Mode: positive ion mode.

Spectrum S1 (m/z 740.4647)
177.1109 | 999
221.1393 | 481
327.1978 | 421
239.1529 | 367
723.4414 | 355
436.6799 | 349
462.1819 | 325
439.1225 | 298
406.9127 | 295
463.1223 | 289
Tentative composition C32H70NO17+. A better scan would help confirm this. RT 3.6 min.

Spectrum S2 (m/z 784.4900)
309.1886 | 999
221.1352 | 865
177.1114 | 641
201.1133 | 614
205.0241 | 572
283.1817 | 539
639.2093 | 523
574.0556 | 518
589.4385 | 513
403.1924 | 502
Tentative composition C34H74NO18+. A better scan would help confirm this. Much of the strong signal is not assigned to this ion. RT 3.7 min.

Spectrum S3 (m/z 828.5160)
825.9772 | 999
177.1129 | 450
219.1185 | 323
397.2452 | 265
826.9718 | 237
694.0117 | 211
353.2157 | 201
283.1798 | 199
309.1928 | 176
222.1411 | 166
Tentative composition C36H78NO19+. A better scan would help confirm this. RT 3.7 min.

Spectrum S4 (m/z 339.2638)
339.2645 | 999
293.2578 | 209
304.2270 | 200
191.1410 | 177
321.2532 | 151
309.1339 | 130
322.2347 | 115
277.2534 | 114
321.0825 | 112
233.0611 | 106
Composition C19H35N2O3+; not identified further. RT 3.9 min.

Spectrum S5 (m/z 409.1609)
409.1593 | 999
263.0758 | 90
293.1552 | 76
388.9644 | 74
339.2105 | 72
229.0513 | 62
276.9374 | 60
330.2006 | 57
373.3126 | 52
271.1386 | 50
Tentative composition C22H26NaO6+. This ion alone may not settle the call. RT 5.1 min.

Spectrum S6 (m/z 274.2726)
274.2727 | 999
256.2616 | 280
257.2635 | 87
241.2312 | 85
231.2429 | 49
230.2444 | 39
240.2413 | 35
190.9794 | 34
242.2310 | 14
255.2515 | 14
Composition C16H36NO2+; not identified further. A better scan would help confirm this. RT 5.3 min.

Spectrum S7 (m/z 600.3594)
366.1985 | 999 C13H28N5O7+
210.1470 | 717 C10H18N4O+•
279.1661 | 699 C10H23N4O5+
348.1914 | 645 C18H26N3O4+
384.2096 | 597 C13H30N5O8+
256.1259 | 554 C6H18N5O6+
297.1787 | 491
228.1569 | 480
269.1866 | 264 C14H25N2O3+
356.2197 | 223 C19H32O6+•
[M+H]+ of C28H49N5O9; a weak lead is Stephensiolide A, CCCCCCCC(=O)NC1C(=O)NC(CO)C(=O)NC(CO)C(=O)NC(C(C)C)C(=O)NC(C(C)C)C(=O)OC1C or something close to it. Estimated probability 0.51. RT 5.5 min.
Candidates for C28H49N5O9 [M+H]+, with the chance of each: 0.51 Stephensiolide A, CCCCCCCC(=O)NC1C(=O)NC(CO)C(=O)NC(CO)C(=O)NC(C(C)C)C(=O)NC(C(C)C)C(=O)OC1C; 0.49 something else

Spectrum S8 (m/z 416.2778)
173.1320 | 999 C13H17+
185.1320 | 497 C14H17+
174.1340 | 209
255.2071 | 164
338.1427 | 75
235.1257 | 68
210.0913 | 63 C14H12NO+
171.1206 | 59
213.1607 | 55
353.2513 | 55
Composition C25H38NO4+; not identified further. A better scan would help confirm this. Estimated probability 0.93. RT 5.6 min.

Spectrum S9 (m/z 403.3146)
386.2909 | 999 C21H40NO5+
350.2671 | 770 C21H36NO3+
349.2836 | 763 C21H37N2O2+
174.0745 | 701
368.2772 | 675
321.2879 | 443
385.3061 | 433 C21H41N2O4+
403.3148 | 411 C21H43N2O5+ precursor
252.2315 | 371 C16H30NO+
235.2042 | 335
C21H43N2O5+; most likely C21H42N2O5 as [M+H]+. No structure assigned. Estimated probability 0.72. RT 5.6 min.

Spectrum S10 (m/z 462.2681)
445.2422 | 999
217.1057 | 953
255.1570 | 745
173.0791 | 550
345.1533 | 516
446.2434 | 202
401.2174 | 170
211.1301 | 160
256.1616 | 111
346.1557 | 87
Mass differences fit NH3 to 445.2422. RT 5.8 min.

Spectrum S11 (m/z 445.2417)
217.1062 | 999 C10H17O5+
173.0800 | 819 C8H13O4+
255.1565 | 710
445.2415 | 373 C22H37O9+ precursor
345.1523 | 286
218.1081 | 186
273.1670 | 162
256.1646 | 122
211.1301 | 96
401.2176 | 80 C20H33O8+
Tentative composition C22H37O9+. This ion alone may not settle the call. Estimated probability 0.78. RT 5.8 min.

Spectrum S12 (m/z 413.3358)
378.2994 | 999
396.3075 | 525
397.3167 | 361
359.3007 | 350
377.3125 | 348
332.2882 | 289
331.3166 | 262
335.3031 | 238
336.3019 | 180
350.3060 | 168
Composition C23H45N2O4+; not identified further. A better scan would help confirm this. RT 5.9 min.

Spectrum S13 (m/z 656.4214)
238.1789 | 999
307.1978 | 403 C12H27N4O5+
308.2032 | 216
245.1866 | 207 C12H25N2O3+
394.2319 | 198 C20H32N3O5+
239.1822 | 195
264.1937 | 156
376.2214 | 131 C20H30N3O4+
325.2087 | 112 C12H29N4O6+
270.1496 | 99 C17H20NO2+
C32H58N5O9+; most likely C32H57N5O9 as [M+H]+. No structure assigned. A better scan would help confirm this. Estimated probability 0.74. RT 5.9 min.
Candidates for C32H57N5O9 [M+H]+, with the chance of each: 0.13 Stephensiolide G, CCCCCCCCCCCC(=O)NC1C(=O)NC(CO)C(=O)NC(CO)C(=O)NC(C(C)C)C(=O)NC(C(C)C)C(=O)OC1C; 0.87 something else

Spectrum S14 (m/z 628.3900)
366.2028 | 999 C18H28N3O5+
210.1466 | 863 C10H18N4O+•
384.2130 | 797 C18H30N3O6+
279.1675 | 621
297.1805 | 536 C15H25N2O4+
348.1925 | 507 C18H26N3O4+
270.1449 | 453 C12H20N3O4+
269.1847 | 453
228.1562 | 385
245.1850 | 249 C12H25N2O3+
Tentative composition C30H54N5O9+. Estimated probability 0.53. RT 6.0 min.

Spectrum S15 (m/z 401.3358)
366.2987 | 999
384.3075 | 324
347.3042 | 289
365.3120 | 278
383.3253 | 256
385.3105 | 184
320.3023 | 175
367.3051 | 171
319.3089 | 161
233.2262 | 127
Mass differences fit H2O to 383.3253, H2O + NH3 to 366.2987, 3 H2O to 347.3042. RT 6.1 min.

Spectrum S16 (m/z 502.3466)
266.2108 | 999 C16H28NO2+
219.1329 | 716 C9H19N2O4+
284.1586 | 406
238.1507 | 324
325.2430 | 235
267.2119 | 223
256.2220 | 163
448.3039 | 143
309.2112 | 129
284.2274 | 116
Tentative composition C25H48N3O7+. A better scan would help confirm this. Estimated probability 0.72. RT 6.1 min.

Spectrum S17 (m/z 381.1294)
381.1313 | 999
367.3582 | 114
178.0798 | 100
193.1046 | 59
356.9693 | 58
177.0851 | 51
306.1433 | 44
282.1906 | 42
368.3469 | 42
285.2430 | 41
Tentative composition C20H22NaO6+. A better scan would help confirm this. RT 6.1 min.

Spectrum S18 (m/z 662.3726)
662.3708 | 999 C31H53N5NaO9+ precursor
549.2885 | 198 C25H42N4NaO8+
550.2961 | 77 C27H45NNaO9+
450.2213 | 64
618.3483 | 41
644.3640 | 38 C31H51N5NaO8+
551.3037 | 27 C25H44N4NaO8+
619.3394 | 21
600.3398 | 20
645.3674 | 17
Tentative composition C31H53N5NaO9+. Estimated probability 0.57. RT 6.2 min.

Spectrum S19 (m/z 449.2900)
324.2055 | 999 C20H26N3O+
350.1847 | 929 C21H24N3O2+
268.1063 | 527
242.1278 | 430 C14H16N3O+
367.2080 | 291
351.1880 | 240
353.2448 | 228 C22H31N3O+•
308.2921 | 222
225.1018 | 205 C14H13N2O+
325.2096 | 181
Tentative composition C27H37N4O2+. This ion alone may not settle the call. Estimated probability 0.57. RT 6.3 min.

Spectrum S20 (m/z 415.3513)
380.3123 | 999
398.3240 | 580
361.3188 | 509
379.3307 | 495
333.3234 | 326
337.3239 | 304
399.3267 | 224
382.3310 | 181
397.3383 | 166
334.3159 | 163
Tentative composition C23H47N2O4+. A better scan would help confirm this. RT 6.4 min.

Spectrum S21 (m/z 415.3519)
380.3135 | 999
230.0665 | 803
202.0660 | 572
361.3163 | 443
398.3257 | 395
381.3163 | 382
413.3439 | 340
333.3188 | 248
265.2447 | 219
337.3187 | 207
Tentative composition C23H47N2O4+. RT 6.4 min.

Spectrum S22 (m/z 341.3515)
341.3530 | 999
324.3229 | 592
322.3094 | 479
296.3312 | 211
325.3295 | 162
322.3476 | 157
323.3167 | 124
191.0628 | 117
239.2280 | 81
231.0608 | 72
Tentative composition C21H45N2O+. RT 6.7 min.

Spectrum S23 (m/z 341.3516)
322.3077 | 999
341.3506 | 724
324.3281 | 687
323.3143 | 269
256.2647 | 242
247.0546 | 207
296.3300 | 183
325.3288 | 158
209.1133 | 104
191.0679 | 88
Tentative composition C21H45N2O+. RT 6.7 min.

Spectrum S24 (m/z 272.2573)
254.2470 | 999 C16H32NO+
255.2309 | 567 C16H31O2+
256.2320 | 110
228.2381 | 78
257.2257 | 48
256.1079 | 37
230.2396 | 35
C16H34NO2+; most likely C16H33NO2 as [M+H]+. No structure assigned. Estimated probability 0.74. RT 6.7 min.

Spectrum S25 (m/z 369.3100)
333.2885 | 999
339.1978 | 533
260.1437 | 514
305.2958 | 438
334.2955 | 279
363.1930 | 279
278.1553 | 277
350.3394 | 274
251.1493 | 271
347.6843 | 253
Tentative composition C21H41N2O3+. A better scan would help confirm this. Much of the strong signal is not assigned to this ion. RT 6.8 min.

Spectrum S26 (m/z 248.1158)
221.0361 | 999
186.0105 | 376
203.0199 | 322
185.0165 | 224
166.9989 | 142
Tentative composition C10H19ClN3O2+. A better scan would help confirm this. Much of the strong signal is not assigned to this ion. RT 6.8 min.

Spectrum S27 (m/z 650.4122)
236.2007 | 999 C15H26NO+
333.2134 | 898 C14H29N4O5+
264.1955 | 696 C16H26NO2+
402.2375 | 682 C22H32N3O4+
420.2432 | 641 C17H34N5O7+
648.3926 | 420
282.2042 | 315 C14H26N4O2+•
254.2077 | 293
211.1027 | 283 C5H15N4O5+
334.2200 | 269
C33H56N5O8+; most likely C33H55N5O8 as [M+H]+. No structure assigned. Class: Peptidomimetics. Estimated probability 0.83. RT 6.9 min.

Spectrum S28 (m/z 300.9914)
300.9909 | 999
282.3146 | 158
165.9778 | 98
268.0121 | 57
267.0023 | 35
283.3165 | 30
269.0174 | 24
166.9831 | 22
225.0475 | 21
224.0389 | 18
Composition C14H9N2S3+; not identified further. A better scan would help confirm this. RT 6.9 min.

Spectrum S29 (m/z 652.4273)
394.2695 | 999 C21H36N3O4+
404.2524 | 976 C22H34N3O4+
395.2737 | 370
422.2570 | 366
212.1030 | 350 C9H14N3O3+
339.1724 | 317
266.2076 | 284 C11H28N3O4+
194.0913 | 249 C9H12N3O2+
238.1167 | 237
307.2374 | 204 C18H31N2O2+
Tentative composition C33H58N5O8+. This ion alone may not settle the call. Estimated probability 0.68. RT 7.0 min.

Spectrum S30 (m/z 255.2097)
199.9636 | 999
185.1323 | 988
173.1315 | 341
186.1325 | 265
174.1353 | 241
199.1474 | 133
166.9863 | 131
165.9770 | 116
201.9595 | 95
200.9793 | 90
Tentative composition C19H27+. May be an in-source fragment. Much of the strong signal is not assigned to this ion. RT 7.2 min.

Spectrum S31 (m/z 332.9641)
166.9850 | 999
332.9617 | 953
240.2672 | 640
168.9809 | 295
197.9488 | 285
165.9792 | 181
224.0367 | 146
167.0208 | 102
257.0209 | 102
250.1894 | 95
Reads as inorganic or metal-containing ion. A better scan would help confirm this. Estimated probability 0.68. RT 7.3 min.

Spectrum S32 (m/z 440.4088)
340.3194 | 999 C21H42NO2+
283.2622 | 567 C18H35O2+
341.3228 | 287
440.4094 | 174 C27H54NO3+ precursor
300.2904 | 129 C18H38NO2+
284.2642 | 80
239.1127 | 53
366.3354 | 30
Tentative composition C27H54NO3+. A better scan would help confirm this. Estimated probability 0.88. RT 7.4 min.

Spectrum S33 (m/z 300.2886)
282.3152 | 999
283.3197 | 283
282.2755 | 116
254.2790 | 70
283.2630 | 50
Composition C18H38NO2+; not identified further. Much of the strong signal is not assigned to this ion. RT 7.4 min.

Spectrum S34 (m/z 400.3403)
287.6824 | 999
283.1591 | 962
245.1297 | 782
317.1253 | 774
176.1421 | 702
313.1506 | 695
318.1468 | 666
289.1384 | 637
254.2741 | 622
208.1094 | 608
Tentative composition C23H46NO4+. A better scan would help confirm this. RT 7.4 min.

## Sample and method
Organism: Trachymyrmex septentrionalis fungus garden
Acquired on: maXis
Study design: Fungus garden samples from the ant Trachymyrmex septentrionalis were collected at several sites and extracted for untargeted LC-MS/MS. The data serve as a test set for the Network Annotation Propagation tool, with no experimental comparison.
Material: fungus garden
Extract: dichloromethane/methanol
Method: C18 reversed phase, ESI, maXis Q-TOF
Study: NSF T septentrionalis Fungus Gardens Extracts 01
